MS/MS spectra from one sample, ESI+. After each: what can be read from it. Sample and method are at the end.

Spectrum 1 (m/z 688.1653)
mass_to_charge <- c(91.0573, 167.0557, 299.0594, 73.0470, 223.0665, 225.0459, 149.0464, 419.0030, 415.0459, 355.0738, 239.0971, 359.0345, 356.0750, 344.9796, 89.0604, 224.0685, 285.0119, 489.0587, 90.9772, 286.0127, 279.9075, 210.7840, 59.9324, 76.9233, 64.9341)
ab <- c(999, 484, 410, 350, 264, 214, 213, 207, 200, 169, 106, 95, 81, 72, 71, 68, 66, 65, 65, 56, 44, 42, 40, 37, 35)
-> Likely siloxane background ion. Retention time: 0.6 min.

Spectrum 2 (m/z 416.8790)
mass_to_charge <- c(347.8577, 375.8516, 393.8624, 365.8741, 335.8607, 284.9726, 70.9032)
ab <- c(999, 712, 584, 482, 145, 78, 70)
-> Likely inorganic or metal-containing ion. Retention time: 4.1 min.

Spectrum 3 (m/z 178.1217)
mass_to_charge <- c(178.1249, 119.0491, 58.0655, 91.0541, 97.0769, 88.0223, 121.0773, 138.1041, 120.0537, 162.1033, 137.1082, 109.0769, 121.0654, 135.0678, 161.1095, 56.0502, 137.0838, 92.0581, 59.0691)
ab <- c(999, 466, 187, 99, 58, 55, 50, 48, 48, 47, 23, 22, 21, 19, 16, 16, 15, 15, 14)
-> Mass differences fit C3H9N to 119.0491. Tentative formulas, best first: C11H16NO+ 0.40. Retention time: 7.7 min.

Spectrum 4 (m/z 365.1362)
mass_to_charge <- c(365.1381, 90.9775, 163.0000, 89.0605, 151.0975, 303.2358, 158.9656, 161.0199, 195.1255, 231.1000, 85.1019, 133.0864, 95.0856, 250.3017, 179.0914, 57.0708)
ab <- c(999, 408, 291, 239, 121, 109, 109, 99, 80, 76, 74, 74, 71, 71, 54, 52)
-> Unassigned. Retention time: 0.4 min.

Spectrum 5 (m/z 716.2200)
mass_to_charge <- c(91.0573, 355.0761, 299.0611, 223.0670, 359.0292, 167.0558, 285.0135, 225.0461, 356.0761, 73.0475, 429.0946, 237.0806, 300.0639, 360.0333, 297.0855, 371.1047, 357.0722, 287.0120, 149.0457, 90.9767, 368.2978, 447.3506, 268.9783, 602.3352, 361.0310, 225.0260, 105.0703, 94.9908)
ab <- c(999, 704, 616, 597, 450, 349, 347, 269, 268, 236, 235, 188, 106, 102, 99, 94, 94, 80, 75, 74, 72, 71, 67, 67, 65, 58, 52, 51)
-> Likely siloxane background ion. Retention time: 0.6 min.

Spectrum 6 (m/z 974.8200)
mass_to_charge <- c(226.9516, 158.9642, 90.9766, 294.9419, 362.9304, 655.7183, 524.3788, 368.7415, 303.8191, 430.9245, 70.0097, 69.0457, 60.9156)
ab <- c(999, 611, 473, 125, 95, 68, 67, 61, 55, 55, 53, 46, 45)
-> Likely salt cluster ion: C14H10O24F6Na13+. This scan alone may not settle the call. Retention time: 0.2 min.

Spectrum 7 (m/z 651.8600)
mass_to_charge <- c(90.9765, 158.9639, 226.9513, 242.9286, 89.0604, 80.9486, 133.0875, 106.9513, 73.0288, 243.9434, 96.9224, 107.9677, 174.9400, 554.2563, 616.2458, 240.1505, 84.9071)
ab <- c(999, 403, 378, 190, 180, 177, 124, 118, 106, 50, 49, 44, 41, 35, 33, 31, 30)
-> No confident match or formula. Retention time: 0.7 min.

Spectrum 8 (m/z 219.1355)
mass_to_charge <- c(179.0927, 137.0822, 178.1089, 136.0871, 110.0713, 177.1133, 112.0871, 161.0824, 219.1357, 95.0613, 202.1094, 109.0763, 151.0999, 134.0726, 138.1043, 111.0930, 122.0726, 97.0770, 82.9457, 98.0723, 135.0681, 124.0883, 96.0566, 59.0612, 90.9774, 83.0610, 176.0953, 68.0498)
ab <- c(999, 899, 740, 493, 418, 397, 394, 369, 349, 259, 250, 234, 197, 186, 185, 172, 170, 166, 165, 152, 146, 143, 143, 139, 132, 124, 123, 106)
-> Composition C10H15N6+; not identified further. Retention time: 0.1 min.
Peak assignments: 219.1357 = C10H15N6+ precursor | 202.1094 = C10H12N5+ (loss of NH3) | 178.1089 = C8H12N5+ (loss of C2H3N) | 161.0824 = C8H9N4+ (loss of C2H6N2) | 138.1043 = C7H12N3+ (loss of C3H3N3) | 137.0822 = C6H9N4+ (loss of C4H6N2) | 136.0871 = C7H10N3+ (loss of C3H5N3) | 135.0681 = C6H7N4+ (loss of C4H8N2) | 134.0726 = C7H8N3+ (loss of C3H7N3) | 124.0883 = C6H10N3+ (loss of C4H5N3) | 122.0726 = C6H8N3+ (loss of C4H7N3) | 112.0871 = C5H10N3+ | 111.0930 = C6H11N2+ | 110.0713 = C5H8N3+ | 109.0763 = C6H9N2+ | 98.0723 = C4H8N3+ | 97.0770 = C5H9N2+ | 96.0566 = C4H6N3+ | 95.0613 = C5H7N2+ | 83.0610 = C4H7N2+ | 68.0498 = C4H6N+ | 59.0612 = C2H7N2+

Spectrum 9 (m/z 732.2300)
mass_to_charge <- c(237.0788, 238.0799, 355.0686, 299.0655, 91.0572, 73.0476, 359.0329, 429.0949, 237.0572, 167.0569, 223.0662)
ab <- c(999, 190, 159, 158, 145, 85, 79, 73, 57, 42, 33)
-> Tentative formulas, best first: C35H42NO14S+ 0.09. Retention time: 5.8 min.

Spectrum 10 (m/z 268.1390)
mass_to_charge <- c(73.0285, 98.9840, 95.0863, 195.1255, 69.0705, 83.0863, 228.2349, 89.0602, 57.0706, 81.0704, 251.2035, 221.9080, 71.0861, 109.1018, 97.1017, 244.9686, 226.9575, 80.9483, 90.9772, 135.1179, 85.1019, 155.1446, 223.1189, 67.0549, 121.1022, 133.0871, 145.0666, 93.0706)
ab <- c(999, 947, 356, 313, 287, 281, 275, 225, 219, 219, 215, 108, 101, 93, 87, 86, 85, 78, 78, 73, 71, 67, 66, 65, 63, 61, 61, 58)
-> Ion formula probably C10H22NO7+. Retention time: 5.2 min.
Peak assignments: 223.1189 = C9H19O6+ (loss of CH3NO) | 133.0871 = C6H13O3+ | 121.1022 = C9H13+ | 109.1018 = C8H13+ | 97.1017 = C7H13+ | 95.0863 = C7H11+ | 93.0706 = C7H9+ | 89.0602 = C4H9O2+ | 85.1019 = C6H13+ | 83.0863 = C6H11+ | 81.0704 = C6H9+ | 73.0285 = C3H5O2+ | 71.0861 = C5H11+ | 69.0705 = C5H9+ | 67.0549 = C5H7+ | 57.0706 = C4H9+
Structure candidates for C10H18O7 [M+NH4]+, most likely first: 0.11 2-[2-[2-(2-formyloxyethoxy)ethoxy]ethoxy]ethyl formate, O=COCCOCCOCCOCCOC=O | 0.89 not listed

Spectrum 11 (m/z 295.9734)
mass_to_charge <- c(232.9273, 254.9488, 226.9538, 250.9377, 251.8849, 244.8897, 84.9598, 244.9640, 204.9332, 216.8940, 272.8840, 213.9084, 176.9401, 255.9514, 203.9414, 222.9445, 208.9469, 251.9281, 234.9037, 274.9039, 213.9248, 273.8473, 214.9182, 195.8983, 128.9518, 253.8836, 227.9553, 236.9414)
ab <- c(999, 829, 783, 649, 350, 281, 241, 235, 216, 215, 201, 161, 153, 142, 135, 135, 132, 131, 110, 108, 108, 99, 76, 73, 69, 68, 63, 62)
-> Likely inorganic or metal-containing ion. Retention time: 0.9 min.

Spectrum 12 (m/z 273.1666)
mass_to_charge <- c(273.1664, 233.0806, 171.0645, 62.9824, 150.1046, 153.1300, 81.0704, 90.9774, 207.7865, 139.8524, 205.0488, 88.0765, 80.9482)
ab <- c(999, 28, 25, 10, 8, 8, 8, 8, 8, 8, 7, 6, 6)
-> Not annotated. Retention time: 0.4 min.

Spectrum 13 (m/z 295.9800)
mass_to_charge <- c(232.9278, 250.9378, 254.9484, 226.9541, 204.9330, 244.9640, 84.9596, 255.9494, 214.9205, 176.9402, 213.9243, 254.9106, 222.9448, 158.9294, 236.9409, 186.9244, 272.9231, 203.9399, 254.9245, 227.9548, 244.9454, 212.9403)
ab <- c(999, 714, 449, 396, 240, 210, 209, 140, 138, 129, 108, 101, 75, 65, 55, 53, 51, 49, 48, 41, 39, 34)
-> Likely inorganic or metal-containing ion. Retention time: 3.2 min.

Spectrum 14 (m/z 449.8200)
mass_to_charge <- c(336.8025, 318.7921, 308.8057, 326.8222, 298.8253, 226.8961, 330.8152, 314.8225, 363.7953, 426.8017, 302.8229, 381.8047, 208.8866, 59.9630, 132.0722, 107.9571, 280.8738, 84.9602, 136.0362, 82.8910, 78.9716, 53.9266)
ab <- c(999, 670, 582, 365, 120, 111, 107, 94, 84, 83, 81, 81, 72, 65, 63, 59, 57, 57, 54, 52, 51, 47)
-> Likely inorganic or metal-containing ion. Retention time: 0.9 min.

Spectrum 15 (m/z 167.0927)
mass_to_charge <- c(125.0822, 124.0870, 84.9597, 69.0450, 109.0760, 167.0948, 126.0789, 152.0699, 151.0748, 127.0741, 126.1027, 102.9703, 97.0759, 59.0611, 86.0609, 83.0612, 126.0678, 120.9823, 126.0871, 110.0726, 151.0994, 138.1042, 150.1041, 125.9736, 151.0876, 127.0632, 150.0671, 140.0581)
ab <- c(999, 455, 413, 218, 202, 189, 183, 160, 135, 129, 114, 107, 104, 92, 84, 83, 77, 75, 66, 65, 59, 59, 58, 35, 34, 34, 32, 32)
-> Ion formula probably C7H11N4O+. Retention time: 0.1 min.
Peak assignments: 126.0678 = C5H8N3O+ (loss of C2H3N) | 125.0822 = C5H9N4+ (loss of C2H2O) | 124.0870 = C6H10N3+ (loss of HNCO) | 109.0760 = C6H9N2+ (loss of CH2N2O) | 97.0759 = C5H9N2+ (loss of C2H2N2O) | 86.0609 = C4H8NO+ (loss of C3H3N3) | 83.0612 = C4H7N2+ (loss of C3H4N2O) | 69.0450 = C3H5N2+ (loss of C4H6N2O) | 59.0611 = C2H7N2+

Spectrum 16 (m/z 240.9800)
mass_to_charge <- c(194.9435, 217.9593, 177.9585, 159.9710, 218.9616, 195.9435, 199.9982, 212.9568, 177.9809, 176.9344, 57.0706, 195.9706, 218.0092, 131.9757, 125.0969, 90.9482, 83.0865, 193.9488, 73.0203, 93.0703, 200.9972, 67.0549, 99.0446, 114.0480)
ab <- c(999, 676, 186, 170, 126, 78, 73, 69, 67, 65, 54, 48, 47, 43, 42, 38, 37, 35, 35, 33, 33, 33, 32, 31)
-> Likely inorganic or metal-containing ion. Retention time: 2.0 min.

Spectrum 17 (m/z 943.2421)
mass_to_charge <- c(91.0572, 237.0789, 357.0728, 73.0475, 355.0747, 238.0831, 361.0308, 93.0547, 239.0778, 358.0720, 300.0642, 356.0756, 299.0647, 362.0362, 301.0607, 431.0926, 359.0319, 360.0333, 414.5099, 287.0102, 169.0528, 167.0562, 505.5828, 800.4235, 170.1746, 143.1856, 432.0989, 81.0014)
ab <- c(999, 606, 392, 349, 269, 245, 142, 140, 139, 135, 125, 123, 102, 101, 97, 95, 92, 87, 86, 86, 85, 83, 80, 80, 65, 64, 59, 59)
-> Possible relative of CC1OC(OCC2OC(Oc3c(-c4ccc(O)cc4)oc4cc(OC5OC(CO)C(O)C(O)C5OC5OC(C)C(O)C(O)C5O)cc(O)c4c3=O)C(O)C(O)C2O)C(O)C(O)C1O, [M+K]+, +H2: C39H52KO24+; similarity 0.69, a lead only. Retention time: 6.7 min.

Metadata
Mass spectrometer: Q Exactive
Study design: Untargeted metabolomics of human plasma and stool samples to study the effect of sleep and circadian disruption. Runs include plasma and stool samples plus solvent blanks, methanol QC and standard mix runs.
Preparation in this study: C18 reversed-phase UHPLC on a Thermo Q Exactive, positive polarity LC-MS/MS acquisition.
Run type: pooled QC
Method: C18 RP-UHPLC, positive mode, Q Exactive
Dataset: ONR HumanStudy
